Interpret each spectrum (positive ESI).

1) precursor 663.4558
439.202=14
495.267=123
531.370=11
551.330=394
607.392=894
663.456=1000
Neutral losses: C4H8 to 607.392. Likely Tris(2,4-di-tert-butylphenyl)phosphate, CC(C)(C)c1ccc(OP(=O)(Oc2ccc(C(C)(C)C)cc2C(C)(C)C)Oc2ccc(C(C)(C)C)cc2C(C)(C)C)c(C(C)(C)C)c1 (C42H63O4P, [M+H]+). Likely class: Organic phosphoric acids and derivatives. Confidence 0.77. tR 13.8 min.
Structure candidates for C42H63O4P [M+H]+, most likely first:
Tris(2,4-di-tert-butylphenyl)phosphate, CC(C)(C)c1ccc(OP(=O)(Oc2ccc(C(C)(C)C)cc2C(C)(C)C)Oc2ccc(C(C)(C)C)cc2C(C)(C)C)c(C(C)(C)C)c1, p=0.77
not listed, p=0.23

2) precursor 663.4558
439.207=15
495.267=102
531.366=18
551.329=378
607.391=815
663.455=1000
Neutral losses: C4H8 to 607.391. Likely Tris(2,4-di-tert-butylphenyl)phosphate, CC(C)(C)c1ccc(OP(=O)(Oc2ccc(C(C)(C)C)cc2C(C)(C)C)Oc2ccc(C(C)(C)C)cc2C(C)(C)C)c(C(C)(C)C)c1 (C42H63O4P, [M+H]+). Likely class: Organic phosphoric acids and derivatives. Confidence 0.77. tR 13.8 min.
Structure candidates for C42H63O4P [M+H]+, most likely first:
Tris(2,4-di-tert-butylphenyl)phosphate, CC(C)(C)c1ccc(OP(=O)(Oc2ccc(C(C)(C)C)cc2C(C)(C)C)Oc2ccc(C(C)(C)C)cc2C(C)(C)C)c(C(C)(C)C)c1, p=0.77
not listed, p=0.23

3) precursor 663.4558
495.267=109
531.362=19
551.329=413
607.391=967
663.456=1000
Neutral losses: C4H8 to 607.391. Likely Tris(2,4-di-tert-butylphenyl)phosphate, CC(C)(C)c1ccc(OP(=O)(Oc2ccc(C(C)(C)C)cc2C(C)(C)C)Oc2ccc(C(C)(C)C)cc2C(C)(C)C)c(C(C)(C)C)c1 (C42H63O4P, [M+H]+). Likely class: Organic phosphoric acids and derivatives. Confidence 0.77. tR 13.8 min.
Structure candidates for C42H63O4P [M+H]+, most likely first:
Tris(2,4-di-tert-butylphenyl)phosphate, CC(C)(C)c1ccc(OP(=O)(Oc2ccc(C(C)(C)C)cc2C(C)(C)C)Oc2ccc(C(C)(C)C)cc2C(C)(C)C)c(C(C)(C)C)c1, p=0.77
not listed, p=0.23

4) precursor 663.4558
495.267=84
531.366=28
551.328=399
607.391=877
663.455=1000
Neutral losses: C4H8 to 607.391. Likely Tris(2,4-di-tert-butylphenyl)phosphate, CC(C)(C)c1ccc(OP(=O)(Oc2ccc(C(C)(C)C)cc2C(C)(C)C)Oc2ccc(C(C)(C)C)cc2C(C)(C)C)c(C(C)(C)C)c1 (C42H63O4P, [M+H]+). Likely class: Organic phosphoric acids and derivatives. Confidence 0.77. tR 13.9 min.
Structure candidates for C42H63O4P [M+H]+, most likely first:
Tris(2,4-di-tert-butylphenyl)phosphate, CC(C)(C)c1ccc(OP(=O)(Oc2ccc(C(C)(C)C)cc2C(C)(C)C)Oc2ccc(C(C)(C)C)cc2C(C)(C)C)c(C(C)(C)C)c1, p=0.77
not listed, p=0.23

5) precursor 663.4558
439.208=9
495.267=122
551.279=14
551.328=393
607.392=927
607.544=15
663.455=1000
Neutral losses: C4H8 to 607.392. Likely Tris(2,4-di-tert-butylphenyl)phosphate, CC(C)(C)c1ccc(OP(=O)(Oc2ccc(C(C)(C)C)cc2C(C)(C)C)Oc2ccc(C(C)(C)C)cc2C(C)(C)C)c(C(C)(C)C)c1 (C42H63O4P, [M+H]+). Likely class: Organic phosphoric acids and derivatives. Confidence 0.77. tR 13.9 min.
Structure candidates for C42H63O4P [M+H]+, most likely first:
Tris(2,4-di-tert-butylphenyl)phosphate, CC(C)(C)c1ccc(OP(=O)(Oc2ccc(C(C)(C)C)cc2C(C)(C)C)Oc2ccc(C(C)(C)C)cc2C(C)(C)C)c(C(C)(C)C)c1, p=0.77
not listed, p=0.23

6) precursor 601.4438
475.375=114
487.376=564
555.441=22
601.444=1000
Best ion formula, uncertain: C35H62NaO6+. Confidence 0.57. tR 13.9 min.

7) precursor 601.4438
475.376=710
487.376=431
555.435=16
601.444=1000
Best ion formula, uncertain: C35H62NaO6+. Confidence 0.68. tR 13.9 min.

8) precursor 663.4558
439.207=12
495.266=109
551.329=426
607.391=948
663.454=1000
Neutral losses: C4H8 to 607.391. Likely Tris(2,4-di-tert-butylphenyl)phosphate, CC(C)(C)c1ccc(OP(=O)(Oc2ccc(C(C)(C)C)cc2C(C)(C)C)Oc2ccc(C(C)(C)C)cc2C(C)(C)C)c(C(C)(C)C)c1 (C42H63O4P, [M+H]+). Likely class: Organic phosphoric acids and derivatives. Confidence 0.78. tR 13.9 min.
Structure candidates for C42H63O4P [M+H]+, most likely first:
Tris(2,4-di-tert-butylphenyl)phosphate, CC(C)(C)c1ccc(OP(=O)(Oc2ccc(C(C)(C)C)cc2C(C)(C)C)Oc2ccc(C(C)(C)C)cc2C(C)(C)C)c(C(C)(C)C)c1, p=0.78
not listed, p=0.22

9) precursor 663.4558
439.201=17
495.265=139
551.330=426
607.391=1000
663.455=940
Neutral losses: C4H8 to 607.391. Likely Tris(2,4-di-tert-butylphenyl)phosphate, CC(C)(C)c1ccc(OP(=O)(Oc2ccc(C(C)(C)C)cc2C(C)(C)C)Oc2ccc(C(C)(C)C)cc2C(C)(C)C)c(C(C)(C)C)c1 (C42H63O4P, [M+H]+). Likely class: Organic phosphoric acids and derivatives. Confidence 0.78. tR 14.0 min.
Structure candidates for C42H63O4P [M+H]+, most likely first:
Tris(2,4-di-tert-butylphenyl)phosphate, CC(C)(C)c1ccc(OP(=O)(Oc2ccc(C(C)(C)C)cc2C(C)(C)C)Oc2ccc(C(C)(C)C)cc2C(C)(C)C)c(C(C)(C)C)c1, p=0.78
not listed, p=0.22

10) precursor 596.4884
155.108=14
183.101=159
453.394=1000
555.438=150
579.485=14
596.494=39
Tentative formulas, best first: C35H66NO6+ (score 0.52, explains 75%). tR 14.0 min.

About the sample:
Sample origin: Streptomyces sp. MBT84
MS platform: Shimadzu 9030 QTOF mass spectrometer
Preparation in this study: Agar extracted with ethyl acetate, dissolved in MeOH; Shimadzu Nexera UPLC with HSS C18 column, 0.1% formic acid water/acetonitrile gradient, Shimadzu 9030 QTOF, ESI positive, data-dependent MS/MS.
Material: agar culture extract
Treatment: control (no catechol)
Medium: minimal medium agar with 1% glycerol, 0.5% mannitol, 25 mM TES
Time: 5 days
Data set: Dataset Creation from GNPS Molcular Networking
